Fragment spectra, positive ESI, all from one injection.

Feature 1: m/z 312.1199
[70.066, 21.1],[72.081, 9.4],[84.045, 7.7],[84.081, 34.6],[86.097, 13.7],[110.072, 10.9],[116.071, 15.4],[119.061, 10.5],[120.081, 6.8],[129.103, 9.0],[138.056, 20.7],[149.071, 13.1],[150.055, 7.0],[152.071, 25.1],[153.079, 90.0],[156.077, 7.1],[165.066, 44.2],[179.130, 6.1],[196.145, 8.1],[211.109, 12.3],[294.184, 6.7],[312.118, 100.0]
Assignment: Tentative formulas, best first: C13H18N3O6+ (97% of fragment height). By mass alone: 156.077 C6H10N3O2+, 152.071 C8H10NO2+, 138.056 C7H8NO2+, 129.103 C6H13N2O+, 120.081 C8H10N+, 119.061 C7H7N2+, 116.071 C5H10NO2+, 86.097 C5H12N+, 84.081 C5H10N+, 84.045 C4H6NO+, 72.081 C4H10N+, 70.066 C4H8N+. Retention 0.7 min.

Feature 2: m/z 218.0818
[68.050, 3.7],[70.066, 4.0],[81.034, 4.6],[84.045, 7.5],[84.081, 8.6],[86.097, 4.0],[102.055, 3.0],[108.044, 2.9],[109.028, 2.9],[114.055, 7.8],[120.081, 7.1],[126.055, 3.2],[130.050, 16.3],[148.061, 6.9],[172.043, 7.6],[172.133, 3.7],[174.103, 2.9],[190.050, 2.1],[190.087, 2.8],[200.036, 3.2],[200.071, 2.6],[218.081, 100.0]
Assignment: Ion formula probably C12H12NO3+. Confidence 0.53. Retention 0.7 min.
Peaks:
- 68.050 C4H6N+
- 70.066 C4H8N+
- 81.034 C5H5O+
- 84.045 C4H6NO+
- 102.055 C4H8NO2+
- 108.044 C6H6NO+
- 109.028 C6H5O2+
- 114.055 C5H8NO2+
- 120.081 C8H10N+
- 126.055 C6H8NO2+
- 130.050 C5H8NO3+
- 190.050 C10H8NO3+
- 190.087 C11H12NO2+
- 200.071 C12H10NO2+
- 218.081 C12H12NO3+ (precursor)

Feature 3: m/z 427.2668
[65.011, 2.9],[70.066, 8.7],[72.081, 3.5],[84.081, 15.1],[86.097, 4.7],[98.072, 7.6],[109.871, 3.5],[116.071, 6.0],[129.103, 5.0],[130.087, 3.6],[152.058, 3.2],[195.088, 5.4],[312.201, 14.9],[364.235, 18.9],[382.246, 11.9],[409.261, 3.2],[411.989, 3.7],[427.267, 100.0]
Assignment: Neutral losses: CH3NO to 382.246. By mass alone: 130.087 C6H12NO2+, 129.103 C6H13N2O+, 116.071 C5H10NO2+, 86.097 C5H12N+, 84.081 C5H10N+, 72.081 C4H10N+, 70.066 C4H8N+. Retention 0.7 min.

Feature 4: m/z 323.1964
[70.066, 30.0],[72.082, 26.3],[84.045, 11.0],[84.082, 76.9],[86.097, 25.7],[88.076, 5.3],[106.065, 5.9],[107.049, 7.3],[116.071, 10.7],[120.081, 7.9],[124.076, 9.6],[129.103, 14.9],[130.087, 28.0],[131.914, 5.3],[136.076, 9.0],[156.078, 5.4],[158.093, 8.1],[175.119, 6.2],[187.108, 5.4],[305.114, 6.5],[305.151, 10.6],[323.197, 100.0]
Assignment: Tentative formulas, best first: C17H27N2O4+ (85% of fragment height). Under C17H27N2O4+: fragment formulas: 187.108 C8H15N2O3+, 136.076 C8H10NO+, 130.087 C6H12NO2+, 129.103 C6H13N2O+, 124.076 C7H10NO+, 120.081 C8H10N+, 116.071 C5H10NO2+, 107.049 C7H7O+, 106.065 C7H8N+, 88.076 C4H10NO+, 86.097 C5H12N+, 84.082 C5H10N+, 84.045 C4H6NO+, 72.082 C4H10N+, 70.066 C4H8N+. Retention 0.7 min.

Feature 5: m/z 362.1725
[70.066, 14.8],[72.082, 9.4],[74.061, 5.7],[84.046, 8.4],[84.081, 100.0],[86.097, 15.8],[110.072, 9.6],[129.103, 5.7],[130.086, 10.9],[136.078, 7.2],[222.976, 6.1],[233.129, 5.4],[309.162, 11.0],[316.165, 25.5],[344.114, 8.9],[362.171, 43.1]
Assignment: Tentative formulas, best first: C18H24N3O5+ (59% of fragment height). By mass alone: 129.103 C6H13N2O+, 110.072 C5H8N3+, 84.081 C5H10N+, 74.061 C3H8NO+, 72.082 C4H10N+. Retention 0.7 min.

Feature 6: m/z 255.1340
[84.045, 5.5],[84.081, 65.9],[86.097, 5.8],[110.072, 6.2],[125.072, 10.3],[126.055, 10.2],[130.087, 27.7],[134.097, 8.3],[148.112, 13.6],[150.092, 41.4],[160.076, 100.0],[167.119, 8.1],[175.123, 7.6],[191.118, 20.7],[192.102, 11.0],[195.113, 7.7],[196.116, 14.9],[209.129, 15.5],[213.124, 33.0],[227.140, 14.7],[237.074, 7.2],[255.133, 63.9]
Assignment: Likely formula C12H18N2O4 ([M+H]+, ion C12H19N2O4+). A better scan would help confirm this. Confidence 0.74. Retention 0.7 min.
Structure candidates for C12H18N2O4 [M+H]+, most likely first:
- pyrraline, NC(CCCCn1c(C=O)ccc1CO)C(=O)O (16%)
- not listed (84%)
Peaks:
- 84.045 C4H6NO+
- 84.081 C5H10N+
- 86.097 C5H12N+
- 125.072 C6H9N2O+
- 126.055 C6H8NO2+
- 130.087 C6H12NO2+
- 134.097 C9H12N+
- 148.112 C10H14N+
- 150.092 C9H12NO+
- 160.076 C10H10NO+
- 167.119 C9H15N2O+
- 175.123 C11H15N2+
- 191.118 C11H15N2O+
- 192.102 C11H14NO2+
- 195.113 C10H15N2O2+
- 209.129 C11H17N2O2+
- 213.124 C10H17N2O3+
- 227.140 C11H19N2O3+
- 255.133 C12H19N2O4+ (precursor)

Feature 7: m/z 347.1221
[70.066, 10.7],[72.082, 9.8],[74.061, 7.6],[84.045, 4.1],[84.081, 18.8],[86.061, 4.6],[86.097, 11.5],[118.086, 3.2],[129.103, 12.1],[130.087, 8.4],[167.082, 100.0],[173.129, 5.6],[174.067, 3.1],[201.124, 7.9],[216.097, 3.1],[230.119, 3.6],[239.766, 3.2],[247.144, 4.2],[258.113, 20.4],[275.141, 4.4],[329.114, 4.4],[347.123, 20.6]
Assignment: Likely formula C17H18N2O6 ([M+H]+, ion C17H19N2O6+). Confidence 0.82. Retention 0.7 min.
Peaks:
- 70.066 C4H8N+
- 72.082 C4H10N+
- 74.061 C3H8NO+
- 84.045 C4H6NO+
- 84.081 C5H10N+
- 86.061 C4H8NO+
- 86.097 C5H12N+
- 129.103 C6H13N2O+
- 130.087 C6H12NO2+
- 167.082 C8H11N2O2+
- 247.144 C14H19N2O2+
- 258.113 C15H16NO3+
- 329.114 C17H17N2O5+
- 347.123 C17H19N2O6+ (precursor)

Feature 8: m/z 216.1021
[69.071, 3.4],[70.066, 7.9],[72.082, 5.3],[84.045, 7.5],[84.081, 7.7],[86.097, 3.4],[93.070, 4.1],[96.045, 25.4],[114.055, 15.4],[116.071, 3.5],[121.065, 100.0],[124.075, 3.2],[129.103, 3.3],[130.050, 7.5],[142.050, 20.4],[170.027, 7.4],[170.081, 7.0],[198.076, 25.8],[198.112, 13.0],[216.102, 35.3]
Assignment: Composition C13H14NO2+; not identified further. A better scan would help confirm this. Confidence 0.98. Retention 0.7 min.
Peaks:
- 70.066 C4H8N+
- 84.045 C4H6NO+
- 84.081 C5H10N+
- 93.070 C7H9+
- 96.045 C5H6NO+
- 114.055 C5H8NO2+
- 121.065 C8H9O+
- 216.102 C13H14NO2+ (precursor)

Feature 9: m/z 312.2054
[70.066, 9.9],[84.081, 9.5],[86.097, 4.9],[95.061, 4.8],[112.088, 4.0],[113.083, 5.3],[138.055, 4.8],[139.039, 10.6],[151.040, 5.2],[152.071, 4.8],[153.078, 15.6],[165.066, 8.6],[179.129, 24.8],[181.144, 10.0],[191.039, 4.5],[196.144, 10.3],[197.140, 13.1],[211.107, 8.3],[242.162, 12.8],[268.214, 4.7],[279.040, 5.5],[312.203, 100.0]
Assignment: By mass alone: 95.061 C5H7N2+, 86.097 C5H12N+, 84.081 C5H10N+, 70.066 C4H8N+. Retention 0.8 min.

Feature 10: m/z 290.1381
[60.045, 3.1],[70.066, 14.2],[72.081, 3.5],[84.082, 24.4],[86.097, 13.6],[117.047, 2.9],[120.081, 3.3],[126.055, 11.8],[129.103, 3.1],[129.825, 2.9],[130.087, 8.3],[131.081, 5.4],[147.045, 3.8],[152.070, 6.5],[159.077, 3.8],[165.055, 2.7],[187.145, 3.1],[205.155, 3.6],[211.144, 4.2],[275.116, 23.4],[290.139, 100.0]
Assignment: Ion formula probably C16H20NO4+. A better scan would help confirm this. Confidence 0.68. Retention 0.8 min.
Peaks:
- 60.045 C2H6NO+
- 70.066 C4H8N+
- 72.081 C4H10N+
- 84.082 C5H10N+
- 86.097 C5H12N+
- 120.081 C8H10N+
- 126.055 C6H8NO2+
- 130.087 C6H12NO2+
- 147.045 C9H7O2+
- 152.070 C8H10NO2+
- 165.055 C9H9O3+
- 275.116 C15H17NO4+•
- 290.139 C16H20NO4+ (precursor)

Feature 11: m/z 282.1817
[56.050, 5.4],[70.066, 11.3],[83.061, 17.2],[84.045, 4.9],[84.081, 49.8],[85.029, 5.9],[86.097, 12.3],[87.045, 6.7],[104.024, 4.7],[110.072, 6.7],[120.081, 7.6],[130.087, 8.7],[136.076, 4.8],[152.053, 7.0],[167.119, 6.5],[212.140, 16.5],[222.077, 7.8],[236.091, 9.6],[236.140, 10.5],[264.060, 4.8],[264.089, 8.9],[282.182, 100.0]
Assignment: Ion formula probably C14H24N3O3+. This ion alone may not settle the call. Confidence 0.81. Retention 0.8 min.
Peaks:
- 56.050 C3H6N+
- 70.066 C4H8N+
- 83.061 C4H7N2+
- 84.045 C4H6NO+
- 84.081 C5H10N+
- 85.029 C4H5O2+
- 86.097 C5H12N+
- 87.045 C4H7O2+
- 110.072 C5H8N3+
- 120.081 C8H10N+
- 130.087 C6H12NO2+
- 136.076 C8H10NO+
- 167.119 C9H15N2O+
- 212.140 C10H18N3O2+
- 236.140 C12H18N3O2+
- 282.182 C14H24N3O3+ (precursor)

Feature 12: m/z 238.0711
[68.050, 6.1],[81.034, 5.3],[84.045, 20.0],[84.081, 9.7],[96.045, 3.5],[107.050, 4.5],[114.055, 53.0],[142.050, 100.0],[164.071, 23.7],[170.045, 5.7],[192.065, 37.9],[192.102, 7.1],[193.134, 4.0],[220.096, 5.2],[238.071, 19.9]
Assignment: [M+H]+ of C11H11NO5; best candidate, uncertain: O=C(CN1C(=O)CCC1C(=O)O)c1ccco1. Confidence 0.68. Retention 0.9 min.
Structure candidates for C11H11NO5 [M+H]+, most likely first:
- O=C(CN1C(=O)CCC1C(=O)O)c1ccco1 (68%)
- not listed (32%)
Peaks:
- 68.050 C4H6N+
- 81.034 C5H5O+
- 84.045 C4H6NO+
- 107.050 C7H7O+
- 114.055 C5H8NO2+
- 142.050 C6H8NO3+
- 164.071 C9H10NO2+
- 170.045 C7H8NO4+
- 192.065 C10H10NO3+
- 238.071 C11H12NO5+ (precursor)

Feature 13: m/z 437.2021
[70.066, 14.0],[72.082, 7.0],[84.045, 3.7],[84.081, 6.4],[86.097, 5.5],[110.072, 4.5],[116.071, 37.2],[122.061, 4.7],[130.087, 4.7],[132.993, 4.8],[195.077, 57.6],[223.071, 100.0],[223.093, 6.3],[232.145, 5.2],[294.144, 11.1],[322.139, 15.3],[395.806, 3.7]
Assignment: Ion formula probably C20H29N4O7+. Confidence 0.58. Retention 0.9 min.
Peaks:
- 70.066 C4H8N+
- 72.082 C4H10N+
- 84.081 C5H10N+
- 86.097 C5H12N+
- 110.072 C5H8N3+
- 116.071 C5H10NO2+
- 122.061 C7H8NO+
- 130.087 C6H12NO2+
- 195.077 C9H11N2O3+
- 223.071 C10H11N2O4+
- 223.093 C7H15N2O6+
- 232.145 C13H18N3O+
- 322.139 C15H20N3O5+

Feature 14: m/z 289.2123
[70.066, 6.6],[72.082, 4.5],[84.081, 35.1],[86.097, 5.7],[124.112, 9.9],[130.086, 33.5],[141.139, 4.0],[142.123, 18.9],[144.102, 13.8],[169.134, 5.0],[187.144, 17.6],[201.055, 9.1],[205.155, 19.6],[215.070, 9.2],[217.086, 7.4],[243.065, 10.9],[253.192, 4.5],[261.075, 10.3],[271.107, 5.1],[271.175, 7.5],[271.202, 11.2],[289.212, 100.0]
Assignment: Likely formula C14H28N2O4 ([M+H]+, ion C14H29N2O4+). Confidence 0.90. Retention 1.0 min.
Peaks:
- 70.066 C4H8N+
- 72.082 C4H10N+
- 84.081 C5H10N+
- 86.097 C5H12N+
- 124.112 C8H14N+
- 130.086 C6H12NO2+
- 141.139 C8H17N2+
- 142.123 C8H16NO+
- 144.102 C7H14NO2+
- 169.134 C9H17N2O+
- 187.144 C9H19N2O2+
- 205.155 C9H21N2O3+
- 253.192 C14H25N2O2+
- 271.202 C14H27N2O3+
- 289.212 C14H29N2O4+ (precursor)

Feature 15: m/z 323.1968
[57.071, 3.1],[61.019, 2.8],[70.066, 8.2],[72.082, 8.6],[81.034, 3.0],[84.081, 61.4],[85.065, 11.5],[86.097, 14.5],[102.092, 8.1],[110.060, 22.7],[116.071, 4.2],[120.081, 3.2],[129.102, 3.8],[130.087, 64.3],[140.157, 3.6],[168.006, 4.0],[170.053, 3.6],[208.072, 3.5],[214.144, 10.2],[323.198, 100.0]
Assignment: Ion formula probably C17H27N2O4+. Confidence 0.73. Retention 1.1 min.
Peaks:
- 57.071 C4H9+
- 70.066 C4H8N+
- 72.082 C4H10N+
- 81.034 C5H5O+
- 84.081 C5H10N+
- 85.065 C5H9O+
- 86.097 C5H12N+
- 102.092 C5H12NO+
- 110.060 C6H8NO+
- 116.071 C5H10NO2+
- 120.081 C8H10N+
- 129.102 C6H13N2O+
- 130.087 C6H12NO2+
- 214.144 C11H20NO3+
- 323.198 C17H27N2O4+ (precursor)

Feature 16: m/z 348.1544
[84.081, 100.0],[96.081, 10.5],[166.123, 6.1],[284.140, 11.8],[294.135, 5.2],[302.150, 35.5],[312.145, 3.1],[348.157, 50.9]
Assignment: Tentative formulas, best first: C17H22N3O5+ (83% of fragment height); C13H28NNaO6P+ (75% of fragment height). Neutral losses: CH2O2 to 302.150, CH2O2 + H2O to 284.140. By mass alone: 166.123 C10H16NO+, 96.081 C6H10N+, 84.081 C5H10N+. Retention 1.1 min.

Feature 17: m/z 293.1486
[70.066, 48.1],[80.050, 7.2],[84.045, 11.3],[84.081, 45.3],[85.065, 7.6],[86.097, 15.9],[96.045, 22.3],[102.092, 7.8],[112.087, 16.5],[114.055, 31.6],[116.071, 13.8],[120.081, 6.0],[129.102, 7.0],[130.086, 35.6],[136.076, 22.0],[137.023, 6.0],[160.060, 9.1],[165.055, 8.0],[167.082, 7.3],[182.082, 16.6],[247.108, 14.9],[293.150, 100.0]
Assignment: Ion formula probably C15H21N2O4+. A better scan would help confirm this. Confidence 0.75. Retention 1.1 min.
Peaks:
- 70.066 C4H8N+
- 80.050 C5H6N+
- 84.045 C4H6NO+
- 84.081 C5H10N+
- 85.065 C5H9O+
- 86.097 C5H12N+
- 96.045 C5H6NO+
- 102.092 C5H12NO+
- 114.055 C5H8NO2+
- 116.071 C5H10NO2+
- 120.081 C8H10N+
- 129.102 C6H13N2O+
- 130.086 C6H12NO2+
- 136.076 C8H10NO+
- 137.023 C7H5O3+
- 160.060 C6H10NO4+
- 165.055 C9H9O3+
- 167.082 C8H11N2O2+
- 182.082 C9H12NO3+
- 247.108 C13H15N2O3+
- 293.150 C15H21N2O4+ (precursor)

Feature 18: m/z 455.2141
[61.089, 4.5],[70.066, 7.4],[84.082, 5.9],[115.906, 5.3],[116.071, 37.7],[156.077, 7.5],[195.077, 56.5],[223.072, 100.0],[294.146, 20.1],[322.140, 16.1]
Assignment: Tentative formulas, best first: C20H31N4O8+ (90% of fragment height). By mass alone: 116.071 C5H10NO2+, 84.082 C5H10N+, 70.066 C4H8N+. Retention 1.1 min.

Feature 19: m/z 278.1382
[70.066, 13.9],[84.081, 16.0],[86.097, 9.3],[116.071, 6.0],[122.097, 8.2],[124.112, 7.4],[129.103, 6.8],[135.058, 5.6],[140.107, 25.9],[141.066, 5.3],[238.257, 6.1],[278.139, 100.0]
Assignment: Tentative formulas, best first: C15H20NO4+ (71% of fragment height). Under C15H20NO4+: peaks explained: 140.107 C8H14NO+, 124.112 C8H14N+, 122.097 C8H12N+, 116.071 C5H10NO2+, 86.097 C5H12N+, 84.081 C5H10N+, 70.066 C4H8N+. Retention 1.2 min.

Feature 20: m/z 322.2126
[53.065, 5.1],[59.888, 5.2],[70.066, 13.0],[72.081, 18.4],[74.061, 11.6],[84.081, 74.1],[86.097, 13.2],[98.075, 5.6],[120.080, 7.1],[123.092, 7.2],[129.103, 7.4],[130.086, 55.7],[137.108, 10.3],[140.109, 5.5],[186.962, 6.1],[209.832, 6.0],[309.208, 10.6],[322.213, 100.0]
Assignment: Ion formula probably C17H28N3O3+. Confidence 0.69. Retention 1.3 min.
Peaks:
- 70.066 C4H8N+
- 72.081 C4H10N+
- 74.061 C3H8NO+
- 84.081 C5H10N+
- 86.097 C5H12N+
- 120.080 C8H10N+
- 123.092 C7H11N2+
- 129.103 C6H13N2O+
- 130.086 C6H12NO2+
- 137.108 C8H13N2+
- 322.213 C17H28N3O3+ (precursor)

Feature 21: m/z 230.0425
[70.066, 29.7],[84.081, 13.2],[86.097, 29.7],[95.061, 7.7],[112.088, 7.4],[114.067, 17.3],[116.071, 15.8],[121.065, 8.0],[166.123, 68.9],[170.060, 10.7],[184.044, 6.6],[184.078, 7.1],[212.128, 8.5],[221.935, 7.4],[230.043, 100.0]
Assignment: Composition C10H9NNaO4+; not identified further. This ion alone may not settle the call. Retention 1.4 min.

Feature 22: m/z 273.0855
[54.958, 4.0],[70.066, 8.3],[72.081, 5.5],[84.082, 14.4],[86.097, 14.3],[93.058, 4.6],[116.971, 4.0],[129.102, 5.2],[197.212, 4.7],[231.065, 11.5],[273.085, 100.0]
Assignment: Ion formula probably C12H14N2NaO4+. This ion alone may not settle the call. Retention 1.4 min.

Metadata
Organism: Homo sapiens
Acquired on: Q Exactive
Study design: Pilot study of an anti-inflammatory diet in patients with active rheumatoid arthritis. Plasma and fecal samples were collected from each patient at three time points (T1, T2, T3) during the diet. Food items and blanks were also run.
Run details: time: visit T1; method: C18 reverse phase, ESI positive, Q Exactive; clinical group: rheumatoid arthritis; treatment: anti-inflammatory diet; extract: methanol-water (1:1); material: feces
Study: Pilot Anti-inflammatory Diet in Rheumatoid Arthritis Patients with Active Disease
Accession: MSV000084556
